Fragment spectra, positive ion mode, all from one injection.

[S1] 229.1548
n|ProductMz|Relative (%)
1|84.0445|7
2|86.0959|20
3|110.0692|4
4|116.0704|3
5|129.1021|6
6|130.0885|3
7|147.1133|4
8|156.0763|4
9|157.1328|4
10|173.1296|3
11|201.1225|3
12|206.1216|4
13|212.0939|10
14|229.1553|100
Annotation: C11H21N2O3+; most likely C11H20N2O3 as [M+H]+. No structure assigned. Class: Carboxylic acids and derivatives. Estimated probability 0.76. It comes off at 91 s.
Peak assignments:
- 229.1553: precursor
- 201.1225: C9H17N2O3+
- 157.1328: C8H17N2O+
- 147.1133: C6H15N2O2+
- 129.1021: C6H13N2O+
- 116.0704: C5H10NO2+
- 86.0959: C5H12N+
- 84.0445: C4H6NO+

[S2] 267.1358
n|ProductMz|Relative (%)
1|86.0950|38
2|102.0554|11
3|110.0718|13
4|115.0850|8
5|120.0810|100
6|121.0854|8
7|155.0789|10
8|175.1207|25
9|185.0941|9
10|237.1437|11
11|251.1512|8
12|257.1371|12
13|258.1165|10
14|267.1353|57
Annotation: Low-mass fragments fit 120.0810 C8H10N+, 102.0554 C4H8NO2+. No confident formula. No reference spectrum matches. It comes off at 91 s.

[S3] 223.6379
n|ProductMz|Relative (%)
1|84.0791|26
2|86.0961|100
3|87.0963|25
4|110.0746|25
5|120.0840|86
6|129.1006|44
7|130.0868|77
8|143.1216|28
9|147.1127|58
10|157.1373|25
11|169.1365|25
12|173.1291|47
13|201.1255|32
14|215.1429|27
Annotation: No confident formula. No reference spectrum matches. It comes off at 91 s.

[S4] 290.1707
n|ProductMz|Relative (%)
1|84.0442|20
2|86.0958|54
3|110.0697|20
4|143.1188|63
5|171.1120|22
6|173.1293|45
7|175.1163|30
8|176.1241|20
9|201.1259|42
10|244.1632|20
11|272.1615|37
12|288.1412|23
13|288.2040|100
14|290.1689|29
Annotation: Ion formula probably C12H24N3O5+. It comes off at 92 s.

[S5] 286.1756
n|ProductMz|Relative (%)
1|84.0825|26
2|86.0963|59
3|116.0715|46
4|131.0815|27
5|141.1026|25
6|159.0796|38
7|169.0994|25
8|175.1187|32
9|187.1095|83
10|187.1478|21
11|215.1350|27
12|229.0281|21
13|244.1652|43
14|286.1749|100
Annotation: Ion formula probably C13H24N3O4+. Class: Carboxylic acids and derivatives. Estimated probability 0.60. It comes off at 92 s.
Peak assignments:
- 286.1749: precursor
- 244.1652: C11H22N3O3+
- 187.1095: C11H13N3+•
- 159.0796: C11H11O+
- 141.1026: C7H13N2O+
- 131.0815: C5H11N2O2+
- 116.0715: C5H10NO2+
- 86.0963: C5H12N+
Chance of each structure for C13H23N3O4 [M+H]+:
- 8% CC(C)CC(N)C(=O)NCC(=O)N1CCCC1C(=O)O
- 4% Ile-Gly-Pro, CCC(C)C(N)C(=O)NCC(=O)N1CCCC1C(=O)O
- 3% Gly-Leu-Pro, CC(C)CC(NC(=O)CN)C(=O)N1CCCC1C(=O)O
- 85% something else

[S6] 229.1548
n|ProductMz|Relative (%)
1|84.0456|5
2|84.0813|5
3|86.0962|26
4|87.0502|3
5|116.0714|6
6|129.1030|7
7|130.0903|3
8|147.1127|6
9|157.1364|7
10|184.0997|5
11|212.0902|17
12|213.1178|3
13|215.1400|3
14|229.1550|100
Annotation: C11H21N2O3+; most likely C11H20N2O3 as [M+H]+. No structure assigned. Class: Carboxylic acids and derivatives. Estimated probability 0.81. It comes off at 92 s.
Peak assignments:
- 229.1550: precursor
- 215.1400: C10H19N2O3+
- 147.1127: C6H15N2O2+
- 129.1030: C6H13N2O+
- 116.0714: C5H10NO2+
- 86.0962: C5H12N+
- 84.0813: C5H10N+

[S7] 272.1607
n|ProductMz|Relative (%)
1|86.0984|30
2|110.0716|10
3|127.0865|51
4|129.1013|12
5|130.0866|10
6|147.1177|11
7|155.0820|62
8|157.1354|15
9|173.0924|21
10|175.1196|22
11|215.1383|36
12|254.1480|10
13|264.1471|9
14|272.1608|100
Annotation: Ion formula probably C12H22N3O4+. Estimated probability 0.59. It comes off at 92 s.
Peak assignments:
- 272.1608: precursor
- 215.1383: C10H19N2O3+
- 173.0924: C7H13N2O3+
- 155.0820: C7H11N2O2+
- 147.1177: C11H15+
- 130.0866: C6H12NO2+
- 129.1013: C6H13N2O+
- 127.0865: C6H11N2O+
- 110.0716: C5H8N3+
Chance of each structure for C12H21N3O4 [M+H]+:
- 10% Gly-Pro-Val, CC(C)C(NC(=O)C1CCCN1C(=O)CN)C(=O)O
- 4% CC(C)C1OC(=O)C(CCN)N(C)C(=O)CNC1=O (in silico)
- 86% something else

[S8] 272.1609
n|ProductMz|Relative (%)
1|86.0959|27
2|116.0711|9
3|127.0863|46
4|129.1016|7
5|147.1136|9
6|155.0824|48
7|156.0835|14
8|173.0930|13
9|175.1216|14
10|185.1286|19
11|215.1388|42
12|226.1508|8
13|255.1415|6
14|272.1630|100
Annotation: Low-mass fragments fit 116.0711 C5H10NO2+, 86.0959 C5H12N+. No confident formula. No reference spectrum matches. It comes off at 94 s.

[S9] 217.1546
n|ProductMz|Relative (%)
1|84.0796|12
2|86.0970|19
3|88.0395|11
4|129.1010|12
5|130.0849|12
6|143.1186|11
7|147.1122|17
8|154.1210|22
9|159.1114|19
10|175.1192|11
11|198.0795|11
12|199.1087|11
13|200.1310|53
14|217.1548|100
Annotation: C10H21N2O3+; most likely C10H20N2O3 as [M+H]+. No structure assigned. It comes off at 94 s.

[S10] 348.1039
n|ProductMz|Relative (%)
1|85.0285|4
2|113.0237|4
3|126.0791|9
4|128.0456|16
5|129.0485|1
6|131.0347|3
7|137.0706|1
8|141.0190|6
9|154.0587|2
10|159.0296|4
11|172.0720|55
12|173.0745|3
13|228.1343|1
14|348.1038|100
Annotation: [M+H]+ of C12H17N3O9; probably Cc1ncc([N+](=O)[O-])n1CCOC1OC(C(=O)O)C(O)C(O)C1O or a near isomer. Class: Organooxygen compounds. Estimated probability 0.76. It comes off at 94 s.
Peak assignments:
- 348.1038: precursor
- 172.0720: C6H10N3O3+
- 159.0296: C6H7O5+
- 141.0190: C6H5O4+
- 131.0347: C5H7O4+
- 128.0456: C4H6N3O2+
- 113.0237: C5H5O3+
- 85.0285: C4H5O2+
Chance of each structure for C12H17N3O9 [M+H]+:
- 76% Cc1ncc([N+](=O)[O-])n1CCOC1OC(C(=O)O)C(O)C(O)C1O
- 24% something else

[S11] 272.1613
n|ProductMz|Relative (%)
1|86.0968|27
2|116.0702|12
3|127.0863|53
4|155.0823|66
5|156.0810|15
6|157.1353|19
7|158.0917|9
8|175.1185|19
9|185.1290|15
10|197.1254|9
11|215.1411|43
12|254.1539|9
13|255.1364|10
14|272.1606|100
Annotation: C12H22N3O4+; most likely C12H21N3O4 as [M+H]+. No structure assigned. A better scan would help confirm this. Estimated probability 0.74. It comes off at 95 s.
Peak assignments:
- 272.1606: precursor
- 185.1290: C9H17N2O2+
- 158.0917: C6H12N3O2+
- 156.0810: C11H10N+
- 155.0823: C7H11N2O2+
- 127.0863: C6H11N2O+
- 116.0702: C5H10NO2+
- 86.0968: C5H12N+

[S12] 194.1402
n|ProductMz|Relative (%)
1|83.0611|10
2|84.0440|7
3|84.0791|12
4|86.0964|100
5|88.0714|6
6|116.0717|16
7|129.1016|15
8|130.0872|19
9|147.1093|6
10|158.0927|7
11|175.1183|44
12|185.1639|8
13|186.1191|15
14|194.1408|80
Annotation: Low-mass fragments fit 86.0964 C5H12N+, 83.0611 C4H7N2+. No confident formula. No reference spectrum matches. It comes off at 95 s.

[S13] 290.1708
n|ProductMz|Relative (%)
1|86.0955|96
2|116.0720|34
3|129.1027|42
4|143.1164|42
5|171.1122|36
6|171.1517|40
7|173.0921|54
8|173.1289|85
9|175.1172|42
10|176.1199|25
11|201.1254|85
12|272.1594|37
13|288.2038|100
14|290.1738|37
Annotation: C12H24N3O5+; most likely C12H23N3O5 as [M+H]+. No structure assigned. A better scan would help confirm this. Estimated probability 0.91. It comes off at 95 s.
Peak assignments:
- 290.1738: precursor
- 272.1594: C12H22N3O4+
- 201.1254: C12H15N3+•
- 173.1289: C8H17N2O2+
- 173.0921: C7H13N2O3+
- 171.1122: C8H15N2O2+
- 129.1027: C6H13N2O+
- 86.0955: C5H12N+

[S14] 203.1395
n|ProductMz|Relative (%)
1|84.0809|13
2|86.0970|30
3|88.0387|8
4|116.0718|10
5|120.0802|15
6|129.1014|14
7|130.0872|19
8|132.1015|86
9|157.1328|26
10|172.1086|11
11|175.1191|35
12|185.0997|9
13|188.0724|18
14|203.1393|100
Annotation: C9H19N2O3+; most likely C9H18N2O3 as [M+H]+. No structure assigned. Class: Carboxylic acids and derivatives. Estimated probability 0.85. It comes off at 96 s.
Peak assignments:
- 203.1393: precursor
- 157.1328: C8H17N2O+
- 132.1015: C6H14NO2+
- 130.0872: C6H12NO2+
- 129.1014: C6H13N2O+
- 120.0802: C8H10N+
- 88.0387: C3H6NO2+
- 86.0970: C5H12N+
- 84.0809: C5H10N+
Chance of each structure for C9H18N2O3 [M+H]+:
- 26% Ala-Leu, CC(C)CC(NC(=O)C(C)N)C(=O)O
- 18% Ala-Ile, CCC(C)C(NC(=O)C(C)N)C(=O)O
- 56% something else

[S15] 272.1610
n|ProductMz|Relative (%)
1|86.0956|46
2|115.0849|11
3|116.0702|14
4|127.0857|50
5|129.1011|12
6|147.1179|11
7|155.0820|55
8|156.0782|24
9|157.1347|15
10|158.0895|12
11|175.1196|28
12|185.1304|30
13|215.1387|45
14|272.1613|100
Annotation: C12H22N3O4+; most likely C12H21N3O4 as [M+H]+. No structure assigned. A better scan would help confirm this. Estimated probability 0.80. It comes off at 96 s.
Peak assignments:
- 272.1613: precursor
- 215.1387: C10H19N2O3+
- 155.0820: C7H11N2O2+
- 127.0857: C6H11N2O+
- 116.0702: C5H10NO2+
- 86.0956: C5H12N+
Chance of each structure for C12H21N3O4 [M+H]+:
- 15% Gly-Pro-Val, CC(C)C(NC(=O)C1CCCN1C(=O)CN)C(=O)O
- 85% something else

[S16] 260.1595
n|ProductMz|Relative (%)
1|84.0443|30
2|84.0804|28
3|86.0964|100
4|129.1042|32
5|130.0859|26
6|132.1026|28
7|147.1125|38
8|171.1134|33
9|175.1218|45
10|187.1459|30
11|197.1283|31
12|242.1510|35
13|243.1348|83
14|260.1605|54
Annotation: C11H22N3O4+; most likely C11H21N3O4 as [M+H]+. No structure assigned. Estimated probability 0.85. It comes off at 96 s.
Peak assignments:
- 260.1605: precursor
- 243.1348: C11H19N2O4+
- 242.1510: C11H20N3O3+
- 197.1283: C10H17N2O2+
- 171.1134: C8H15N2O2+
- 147.1125: C6H15N2O2+
- 132.1026: C6H14NO2+
- 130.0859: C6H12NO2+
- 86.0964: C5H12N+
- 84.0804: C5H10N+
- 84.0443: C4H6NO+

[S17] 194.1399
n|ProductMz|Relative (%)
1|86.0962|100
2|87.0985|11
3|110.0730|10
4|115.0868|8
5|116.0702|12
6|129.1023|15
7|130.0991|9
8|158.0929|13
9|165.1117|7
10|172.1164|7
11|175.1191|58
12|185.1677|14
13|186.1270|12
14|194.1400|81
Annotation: Low-mass fragments fit 129.1023 C6H13N2O+, 115.0868 C5H11N2O+, 86.0962 C5H12N+. No confident formula. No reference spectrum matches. It comes off at 97 s.

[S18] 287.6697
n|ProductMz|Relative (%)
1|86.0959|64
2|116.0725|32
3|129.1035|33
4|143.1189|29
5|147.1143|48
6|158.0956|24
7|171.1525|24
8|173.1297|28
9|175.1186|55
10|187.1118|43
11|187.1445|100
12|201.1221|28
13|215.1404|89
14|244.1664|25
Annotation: Low-mass fragments fit 86.0959 C5H12N+. No confident formula. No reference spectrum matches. It comes off at 97 s.

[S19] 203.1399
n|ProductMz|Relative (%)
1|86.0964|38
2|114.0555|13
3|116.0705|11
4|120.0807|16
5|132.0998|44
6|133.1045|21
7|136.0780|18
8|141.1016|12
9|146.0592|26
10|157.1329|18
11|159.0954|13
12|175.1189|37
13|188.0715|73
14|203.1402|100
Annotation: The ion is C9H19N2O3+. A better scan would help confirm this. It comes off at 98 s.

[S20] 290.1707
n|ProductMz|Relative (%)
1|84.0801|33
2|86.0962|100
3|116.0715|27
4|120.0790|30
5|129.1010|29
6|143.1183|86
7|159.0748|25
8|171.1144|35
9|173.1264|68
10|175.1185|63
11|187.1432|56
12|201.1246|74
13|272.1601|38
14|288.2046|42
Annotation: C12H24N3O5+; most likely C12H23N3O5 as [M+H]+. No structure assigned. It comes off at 98 s.

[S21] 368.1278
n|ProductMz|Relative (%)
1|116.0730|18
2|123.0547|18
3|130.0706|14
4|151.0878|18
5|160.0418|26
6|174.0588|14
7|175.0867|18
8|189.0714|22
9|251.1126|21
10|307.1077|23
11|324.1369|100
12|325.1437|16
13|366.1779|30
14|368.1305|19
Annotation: C16H22N3O5S+; most likely C16H21N3O5S as [M+H]+. No structure assigned. Class: Carboxylic acids and derivatives. A better scan would help confirm this. Estimated probability 0.91. It comes off at 98 s.
Peak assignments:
- 368.1305: precursor
- 324.1369: C15H22N3O3S+
- 175.0867: C10H11N2O+
- 174.0588: C7H12NO2S+
- 160.0418: C6H10NO2S+
- 123.0547: C6H7N2O+
Chance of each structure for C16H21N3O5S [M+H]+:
- 46% CC1(C)SC(C(NC(=O)C(N)c2ccccc2)C(=O)O)NC1C(=O)O
- 54% something else

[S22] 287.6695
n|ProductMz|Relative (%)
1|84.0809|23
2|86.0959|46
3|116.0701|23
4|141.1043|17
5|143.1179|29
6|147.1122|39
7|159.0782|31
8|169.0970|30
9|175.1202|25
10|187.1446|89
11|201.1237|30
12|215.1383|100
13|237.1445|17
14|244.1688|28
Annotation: Low-mass fragments fit 86.0959 C5H12N+, 84.0809 C5H10N+. No confident formula. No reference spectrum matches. It comes off at 100 s.

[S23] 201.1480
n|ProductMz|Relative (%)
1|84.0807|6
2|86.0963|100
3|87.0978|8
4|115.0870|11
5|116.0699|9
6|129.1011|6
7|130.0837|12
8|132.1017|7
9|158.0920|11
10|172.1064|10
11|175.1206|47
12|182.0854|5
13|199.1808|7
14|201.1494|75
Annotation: Low-mass fragments fit 158.0920 C6H12N3O2+. No confident formula. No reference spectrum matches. It comes off at 100 s.

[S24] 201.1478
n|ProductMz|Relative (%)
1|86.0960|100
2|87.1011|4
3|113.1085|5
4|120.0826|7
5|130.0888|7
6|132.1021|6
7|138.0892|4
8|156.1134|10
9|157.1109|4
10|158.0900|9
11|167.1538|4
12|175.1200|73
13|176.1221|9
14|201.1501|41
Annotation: Low-mass fragments fit 132.1021 C6H14NO2+. No confident formula. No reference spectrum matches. It comes off at 101 s.

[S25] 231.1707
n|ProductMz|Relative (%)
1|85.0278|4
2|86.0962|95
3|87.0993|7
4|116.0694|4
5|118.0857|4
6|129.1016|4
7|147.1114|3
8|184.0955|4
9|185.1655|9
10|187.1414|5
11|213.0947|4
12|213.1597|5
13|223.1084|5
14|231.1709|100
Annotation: C11H23N2O3+; most likely C11H22N2O3 as [M+H]+. No structure assigned. Class: Carboxylic acids and derivatives. Estimated probability 0.97. It comes off at 102 s.
Peak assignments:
- 231.1709: precursor
- 213.1597: C11H21N2O2+
- 185.1655: C10H21N2O+
- 129.1016: C6H13N2O+
- 86.0962: C5H12N+
- 85.0278: C4H5O2+
Chance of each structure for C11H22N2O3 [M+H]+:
- 6% CCCCNCC(=O)NC(C(=O)O)C(C)C
- 4% Leucylvaline, CC(C)CC(N)C(=O)NC(C(=O)O)C(C)C
- 90% something else

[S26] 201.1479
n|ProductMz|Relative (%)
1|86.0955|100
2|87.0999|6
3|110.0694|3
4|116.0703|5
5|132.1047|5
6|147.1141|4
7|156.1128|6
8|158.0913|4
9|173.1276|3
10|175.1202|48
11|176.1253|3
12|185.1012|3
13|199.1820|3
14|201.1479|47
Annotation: Low-mass fragments fit 156.1128 C7H14N3O+. No confident formula. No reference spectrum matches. It comes off at 102 s.

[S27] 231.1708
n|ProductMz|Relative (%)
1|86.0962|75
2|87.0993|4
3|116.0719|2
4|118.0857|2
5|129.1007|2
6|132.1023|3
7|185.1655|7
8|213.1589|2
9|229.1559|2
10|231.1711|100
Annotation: C11H23N2O3+; most likely C11H22N2O3 as [M+H]+. No structure assigned. Class: Carboxylic acids and derivatives. Estimated probability 0.98. It comes off at 103 s.
Peak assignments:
- 231.1711: precursor
- 185.1655: C10H21N2O+
- 132.1023: C6H14NO2+
- 86.0962: C5H12N+
Chance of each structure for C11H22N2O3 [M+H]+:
- 30% CCCCNCC(=O)NC(C(=O)O)C(C)C
- 12% Leucylvaline, CC(C)CC(N)C(=O)NC(C(=O)O)C(C)C
- 7% H-Ile-Val-OH, CCC(C)C(N)C(=O)NC(C(=O)O)C(C)C
- 4% Valylleucine, CC(C)CC(NC(=O)C(N)C(C)C)C(=O)O
- 47% something else

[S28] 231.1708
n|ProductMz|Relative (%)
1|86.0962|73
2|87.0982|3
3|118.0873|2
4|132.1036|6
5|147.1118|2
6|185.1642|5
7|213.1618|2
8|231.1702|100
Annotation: [M+H]+ of C11H22N2O3; a weak lead is H-Ile-Val-OH, CCC(C)C(N)C(=O)NC(C(=O)O)C(C)C or something close to it. Class: Carboxylic acids and derivatives. Estimated probability 0.50. It comes off at 104 s.
Peak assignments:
- 231.1702: precursor
- 185.1642: C10H21N2O+
- 86.0962: C5H12N+
Chance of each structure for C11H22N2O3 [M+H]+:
- 50% H-Ile-Val-OH, CCC(C)C(N)C(=O)NC(C(=O)O)C(C)C
- 6% Leucylvaline, CC(C)CC(N)C(=O)NC(C(=O)O)C(C)C
- 44% something else

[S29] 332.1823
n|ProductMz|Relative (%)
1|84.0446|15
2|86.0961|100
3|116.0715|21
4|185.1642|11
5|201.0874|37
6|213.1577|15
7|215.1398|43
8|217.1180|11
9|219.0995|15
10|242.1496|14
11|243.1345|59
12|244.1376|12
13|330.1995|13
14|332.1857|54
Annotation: Low-mass fragments fit 86.0961 C5H12N+, 84.0446 C4H6NO+. Formula candidates: C14H26N3O6+ (78% of fragment height). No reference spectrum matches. It comes off at 105 s.

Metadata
Sample origin: Mus musculus
Mass spectrometer: maXis
Preparation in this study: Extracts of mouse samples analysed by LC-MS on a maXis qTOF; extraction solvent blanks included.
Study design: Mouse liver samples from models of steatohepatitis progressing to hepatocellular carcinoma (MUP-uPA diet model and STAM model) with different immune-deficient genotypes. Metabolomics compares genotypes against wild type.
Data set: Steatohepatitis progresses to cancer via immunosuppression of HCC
Tags: HCC, NAFLD, NASH
